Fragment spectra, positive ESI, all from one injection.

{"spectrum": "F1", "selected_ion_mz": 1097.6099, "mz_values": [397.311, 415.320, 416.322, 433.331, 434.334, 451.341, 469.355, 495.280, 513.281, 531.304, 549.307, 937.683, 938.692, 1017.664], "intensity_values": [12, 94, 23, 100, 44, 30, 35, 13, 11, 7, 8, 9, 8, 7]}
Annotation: Best ion formula, uncertain: C54H97O18S2+. Eluted at 261 s.
Peak formulas, by exact mass: 397.311 C27H41O2+ | 415.320 C27H43O3+ | 433.331 C27H45O4+

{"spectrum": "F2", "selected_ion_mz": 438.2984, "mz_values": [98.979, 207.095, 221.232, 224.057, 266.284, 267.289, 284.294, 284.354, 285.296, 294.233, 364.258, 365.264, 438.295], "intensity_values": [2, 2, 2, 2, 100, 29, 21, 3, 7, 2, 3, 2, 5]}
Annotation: Formula: undetermined. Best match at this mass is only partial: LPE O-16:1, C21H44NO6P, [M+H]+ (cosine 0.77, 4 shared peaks). Eluted at 357 s.

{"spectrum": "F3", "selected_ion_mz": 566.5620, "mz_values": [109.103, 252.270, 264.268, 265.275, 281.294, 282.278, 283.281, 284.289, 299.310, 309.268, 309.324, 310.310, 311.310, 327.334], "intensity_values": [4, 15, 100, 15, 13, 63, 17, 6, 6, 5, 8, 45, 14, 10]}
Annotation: Ranked ion formulas (unconfirmed): C35H72N3O2+ (51% of fragment height). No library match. Eluted at 592 s.

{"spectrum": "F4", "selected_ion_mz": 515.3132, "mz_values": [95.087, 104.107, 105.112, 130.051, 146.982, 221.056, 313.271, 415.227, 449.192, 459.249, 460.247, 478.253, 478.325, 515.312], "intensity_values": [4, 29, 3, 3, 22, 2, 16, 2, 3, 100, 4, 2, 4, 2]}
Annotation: Neutral losses: C4H8 to 459.249. Low-mass fragments fit 104.107 C5H14NO+. Formula: undetermined. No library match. Eluted at 353 s.

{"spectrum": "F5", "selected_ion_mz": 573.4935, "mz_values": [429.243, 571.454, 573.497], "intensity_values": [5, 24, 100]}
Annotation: Best ion formula, uncertain: C34H66N2NaO3+. Another ion of the same compound would help confirm this. Eluted at 506 s.

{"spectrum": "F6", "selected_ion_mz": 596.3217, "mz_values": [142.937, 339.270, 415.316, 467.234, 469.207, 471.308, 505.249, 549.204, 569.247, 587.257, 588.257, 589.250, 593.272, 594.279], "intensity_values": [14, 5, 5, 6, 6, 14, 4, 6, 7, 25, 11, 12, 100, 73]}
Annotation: The ion is C29H51NNaO8S+. A better scan would help confirm this. Some main peaks are unassigned, so the spectrum may be mixed. Eluted at 260 s.

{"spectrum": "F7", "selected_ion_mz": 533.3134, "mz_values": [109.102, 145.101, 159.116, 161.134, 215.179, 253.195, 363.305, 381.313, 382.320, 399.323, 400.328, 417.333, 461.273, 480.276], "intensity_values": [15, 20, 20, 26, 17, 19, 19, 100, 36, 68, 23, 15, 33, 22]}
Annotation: Best ion formula, uncertain: C27H49O8S+. Another ion of the same compound would help confirm this. Some main peaks are unassigned, so the spectrum may be mixed. Eluted at 262 s.

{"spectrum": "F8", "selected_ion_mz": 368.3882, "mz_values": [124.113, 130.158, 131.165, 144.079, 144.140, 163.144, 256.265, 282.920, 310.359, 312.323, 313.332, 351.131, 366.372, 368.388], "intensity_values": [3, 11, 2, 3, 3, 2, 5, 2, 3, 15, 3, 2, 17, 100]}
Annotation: Best ion formula, uncertain: C24H50NO+. The call may need more than this one scan. Eluted at 533 s.

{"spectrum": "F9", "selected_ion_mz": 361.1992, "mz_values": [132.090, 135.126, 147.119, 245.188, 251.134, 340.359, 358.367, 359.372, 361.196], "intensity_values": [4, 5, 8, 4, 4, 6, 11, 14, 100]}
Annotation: Best ion formula, uncertain: C19H30NaO5+. Another ion of the same compound would help confirm this. Eluted at 382 s.

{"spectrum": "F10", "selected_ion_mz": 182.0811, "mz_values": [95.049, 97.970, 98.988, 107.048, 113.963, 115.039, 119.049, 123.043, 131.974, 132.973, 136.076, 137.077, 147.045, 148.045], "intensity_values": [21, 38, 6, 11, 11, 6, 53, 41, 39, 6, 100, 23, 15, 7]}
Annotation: Best ion formula, uncertain: C9H12NO3+. The call may need more than this one scan. Eluted at 22 s.
Candidates for C9H11NO3 [M+H]+, with the chance of each: o-Tyrosine, NC(Cc1ccccc1O)C(=O)O 0.21 | Tyrosine, NC(Cc1ccc(O)cc1)C(=O)O 0.09 | something else 0.70
Peak formulas, by exact mass: 95.049 C6H7O+ (loss of C3H5NO2) | 115.039 C5H7O3+ (loss of C4H5N) | 119.049 C8H7O+ (loss of CH5NO2) | 123.043 C7H7O2+ (loss of C2H5NO) | 136.076 C8H10NO+ (loss of CH2O2)

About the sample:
Listed for the study as a whole: Alouatta sara, Amazona leucocephala, apteryx mantelli, Arapaima gigas
Instrument: maXis
Material: gall bladder
Order: coliiformes
Method: positive ESI, C18, maXis qTOF
Extract: methanol (100%)
Study: BileAcid - AnimalExtracts 88 positive
